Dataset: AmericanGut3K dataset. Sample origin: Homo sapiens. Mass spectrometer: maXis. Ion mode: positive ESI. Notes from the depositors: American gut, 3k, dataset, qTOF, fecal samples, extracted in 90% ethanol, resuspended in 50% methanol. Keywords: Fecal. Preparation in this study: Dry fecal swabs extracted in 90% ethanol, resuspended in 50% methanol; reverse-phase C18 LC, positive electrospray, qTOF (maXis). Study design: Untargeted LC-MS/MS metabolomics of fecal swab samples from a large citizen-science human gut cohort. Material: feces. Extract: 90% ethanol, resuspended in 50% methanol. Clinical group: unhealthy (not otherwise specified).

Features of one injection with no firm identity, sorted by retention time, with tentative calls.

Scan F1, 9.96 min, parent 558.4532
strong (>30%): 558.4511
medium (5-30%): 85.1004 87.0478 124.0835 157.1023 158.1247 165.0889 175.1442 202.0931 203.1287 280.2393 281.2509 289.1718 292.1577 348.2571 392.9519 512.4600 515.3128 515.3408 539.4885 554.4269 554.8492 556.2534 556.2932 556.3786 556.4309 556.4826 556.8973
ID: Tentative composition C35H60NO4+. This scan alone may not settle the call.

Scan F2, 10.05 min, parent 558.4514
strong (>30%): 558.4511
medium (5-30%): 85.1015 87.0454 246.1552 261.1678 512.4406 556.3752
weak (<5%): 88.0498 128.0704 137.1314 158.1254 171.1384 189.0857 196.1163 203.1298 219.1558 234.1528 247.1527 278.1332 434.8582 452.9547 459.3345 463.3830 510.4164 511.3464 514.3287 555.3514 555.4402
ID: Tentative composition C35H60NO4+. This scan alone may not settle the call.

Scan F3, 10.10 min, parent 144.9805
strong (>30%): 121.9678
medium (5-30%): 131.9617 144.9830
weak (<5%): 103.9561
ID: Reads as inorganic or metal-containing ion. Confidence 0.80.

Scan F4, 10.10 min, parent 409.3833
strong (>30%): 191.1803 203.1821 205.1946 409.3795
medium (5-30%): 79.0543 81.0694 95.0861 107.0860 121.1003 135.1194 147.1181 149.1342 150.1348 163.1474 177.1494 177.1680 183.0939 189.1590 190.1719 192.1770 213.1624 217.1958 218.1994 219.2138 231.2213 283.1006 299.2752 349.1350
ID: Tentative composition C30H49+. This scan alone may not settle the call.

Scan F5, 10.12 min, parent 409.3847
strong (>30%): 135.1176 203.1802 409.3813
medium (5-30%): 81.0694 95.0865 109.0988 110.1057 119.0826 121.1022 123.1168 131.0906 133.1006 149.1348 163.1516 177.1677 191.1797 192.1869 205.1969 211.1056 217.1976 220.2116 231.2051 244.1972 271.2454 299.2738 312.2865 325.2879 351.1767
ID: Tentative composition C30H49+. This scan alone may not settle the call.

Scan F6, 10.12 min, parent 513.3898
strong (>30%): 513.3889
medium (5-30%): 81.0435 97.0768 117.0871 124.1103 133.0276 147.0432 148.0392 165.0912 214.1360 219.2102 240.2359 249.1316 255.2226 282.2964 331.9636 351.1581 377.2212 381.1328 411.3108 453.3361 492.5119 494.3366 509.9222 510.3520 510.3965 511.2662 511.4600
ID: Tentative composition C33H53O4+. This scan alone may not settle the call.

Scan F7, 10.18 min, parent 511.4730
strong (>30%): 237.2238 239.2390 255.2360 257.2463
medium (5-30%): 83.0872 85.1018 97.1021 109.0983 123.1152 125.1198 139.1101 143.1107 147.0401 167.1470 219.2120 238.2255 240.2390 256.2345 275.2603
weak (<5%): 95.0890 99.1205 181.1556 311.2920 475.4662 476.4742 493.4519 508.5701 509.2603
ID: Composition C32H63O4+; not identified further. This scan alone may not settle the call. Some main peaks are unassigned, so the spectrum may be mixed.

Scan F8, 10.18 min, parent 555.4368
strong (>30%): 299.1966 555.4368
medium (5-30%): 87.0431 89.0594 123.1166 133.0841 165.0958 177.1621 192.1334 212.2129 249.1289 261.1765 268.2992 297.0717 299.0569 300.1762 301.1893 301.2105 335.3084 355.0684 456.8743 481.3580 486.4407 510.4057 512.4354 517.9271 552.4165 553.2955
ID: Small ions: 123.1166 C9H15+, 89.0594 C4H9O2+, 87.0431 C4H7O2+. Possible markers: 89.0594 (polyethylene glycol unit).

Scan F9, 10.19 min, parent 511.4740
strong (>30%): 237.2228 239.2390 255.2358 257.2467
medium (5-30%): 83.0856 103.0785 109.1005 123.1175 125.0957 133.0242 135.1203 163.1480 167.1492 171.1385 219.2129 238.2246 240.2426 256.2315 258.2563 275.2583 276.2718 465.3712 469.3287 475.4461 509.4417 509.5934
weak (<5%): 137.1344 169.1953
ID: Composition C32H63O4+; not identified further. This scan alone may not settle the call.

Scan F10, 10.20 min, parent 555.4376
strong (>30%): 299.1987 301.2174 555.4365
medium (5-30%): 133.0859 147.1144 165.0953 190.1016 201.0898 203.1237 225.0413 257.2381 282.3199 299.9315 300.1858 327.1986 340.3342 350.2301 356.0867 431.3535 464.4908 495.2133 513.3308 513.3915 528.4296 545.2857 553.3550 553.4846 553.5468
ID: Losses from the precursor: C3H6 to 513.3915.

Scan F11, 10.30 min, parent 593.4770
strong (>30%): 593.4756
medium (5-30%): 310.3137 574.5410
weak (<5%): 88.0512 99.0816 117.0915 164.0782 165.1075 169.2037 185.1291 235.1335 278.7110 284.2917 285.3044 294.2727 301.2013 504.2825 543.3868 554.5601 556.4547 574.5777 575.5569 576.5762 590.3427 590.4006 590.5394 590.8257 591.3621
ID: Tentative composition C36H65O6+. This scan alone may not settle the call.

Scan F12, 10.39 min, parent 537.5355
strong (>30%): 282.2781 [C18H36NO+] 537.5334 [C34H69N2O2+ precursor]
medium (5-30%): 101.0726 156.0974 165.0879 198.9762 218.1938 253.8317 281.2190 281.2985 282.1864 282.9468 283.2815 299.2966 381.1931 389.2702 425.7829 483.2148
weak (<5%): 263.8161 274.8068 292.8134 309.2848 415.7997 422.1493 504.4696 534.4047
ID: Tentative composition C34H69N2O2+. Confidence 0.84.
Ranked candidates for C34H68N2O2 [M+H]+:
- 37% N-[2-(hexadecanoylamino)ethyl]hexadecanamide, CCCCCCCCCCCCCCCC(=O)NCCNC(=O)CCCCCCCCCCCCCCC
- 6% 2-hexyl-N-[2-(2-hexyldecanoylamino)ethyl]decanamide, CCCCCCCCC(CCCCCC)C(=O)NCCNC(=O)C(CCCCCC)CCCCCCCC
- 57% not listed

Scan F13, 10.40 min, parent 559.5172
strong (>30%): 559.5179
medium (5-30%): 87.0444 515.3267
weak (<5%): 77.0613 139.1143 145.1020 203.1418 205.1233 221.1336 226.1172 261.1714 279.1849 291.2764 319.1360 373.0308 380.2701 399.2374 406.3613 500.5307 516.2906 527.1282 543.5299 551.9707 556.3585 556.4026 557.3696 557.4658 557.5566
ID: Tentative composition C34H68N2NaO2+. This ion alone may not settle the call.

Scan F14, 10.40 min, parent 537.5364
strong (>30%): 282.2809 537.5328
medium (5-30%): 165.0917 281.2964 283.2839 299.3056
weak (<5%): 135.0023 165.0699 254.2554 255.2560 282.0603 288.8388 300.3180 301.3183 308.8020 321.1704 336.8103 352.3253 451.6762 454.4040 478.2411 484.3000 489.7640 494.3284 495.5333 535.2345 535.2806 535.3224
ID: Composition C34H69N2O2+; not identified further. This scan alone may not settle the call.

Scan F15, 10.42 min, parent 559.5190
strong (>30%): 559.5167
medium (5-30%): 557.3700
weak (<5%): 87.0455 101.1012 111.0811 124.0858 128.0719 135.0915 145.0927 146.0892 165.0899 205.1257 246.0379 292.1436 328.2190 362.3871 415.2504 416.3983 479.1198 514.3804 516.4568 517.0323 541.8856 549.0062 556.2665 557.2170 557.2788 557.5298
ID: Tentative composition C34H68N2NaO2+. This ion alone may not settle the call.

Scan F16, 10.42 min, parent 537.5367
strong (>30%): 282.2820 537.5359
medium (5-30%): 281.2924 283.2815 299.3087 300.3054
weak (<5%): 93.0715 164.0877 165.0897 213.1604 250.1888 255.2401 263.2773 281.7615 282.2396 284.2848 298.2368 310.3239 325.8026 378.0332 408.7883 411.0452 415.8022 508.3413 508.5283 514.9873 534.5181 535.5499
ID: Composition C34H69N2O2+; not identified further. This scan alone may not settle the call. Some main peaks are unassigned, so the spectrum may be mixed.

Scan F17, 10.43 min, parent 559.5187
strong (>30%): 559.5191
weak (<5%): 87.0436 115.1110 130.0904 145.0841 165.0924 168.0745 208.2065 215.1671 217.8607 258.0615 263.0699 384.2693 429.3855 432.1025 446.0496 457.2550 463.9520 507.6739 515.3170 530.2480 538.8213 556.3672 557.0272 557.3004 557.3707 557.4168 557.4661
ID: Tentative composition C34H68N2NaO2+. This ion alone may not settle the call.

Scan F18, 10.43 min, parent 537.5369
strong (>30%): 281.2971 282.2800 [C18H36NO+] 283.2840 299.3056 [C18H39N2O+] 537.5320 [C34H69N2O2+ precursor]
medium (5-30%): 300.3133
weak (<5%): 81.9453 165.0875 177.1104 182.9806 201.1271 201.1654 229.2059 254.2420 255.2268 257.2430 282.3368 283.9714 284.2024 290.0736 301.3170 326.8432 335.9651 381.7943 468.9870 519.3881 534.3991 535.4070
ID: C34H69N2O2+; most likely C34H68N2O2 as [M+H]+. No structure assigned. This scan alone may not settle the call. Confidence 0.91.
Ranked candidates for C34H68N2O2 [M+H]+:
- 45% N-[2-(hexadecanoylamino)ethyl]hexadecanamide, CCCCCCCCCCCCCCCC(=O)NCCNC(=O)CCCCCCCCCCCCCCC
- 55% not listed

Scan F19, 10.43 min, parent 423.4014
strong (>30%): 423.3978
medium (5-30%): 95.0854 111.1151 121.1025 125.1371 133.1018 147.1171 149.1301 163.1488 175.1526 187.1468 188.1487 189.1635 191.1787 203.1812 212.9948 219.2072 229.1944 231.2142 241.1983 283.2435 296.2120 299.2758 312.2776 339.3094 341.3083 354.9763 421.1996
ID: Small ions: 163.1488 C12H19+, 147.1171 C11H15+, 95.0854 C7H11+.

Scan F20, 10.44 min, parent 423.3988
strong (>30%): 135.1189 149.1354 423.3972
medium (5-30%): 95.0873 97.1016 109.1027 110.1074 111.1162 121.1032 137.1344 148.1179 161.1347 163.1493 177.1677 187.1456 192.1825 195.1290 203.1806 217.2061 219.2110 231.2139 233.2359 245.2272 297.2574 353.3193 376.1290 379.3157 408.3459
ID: Tentative composition C31H51+. This scan alone may not settle the call. Some main peaks are unassigned, so the spectrum may be mixed.
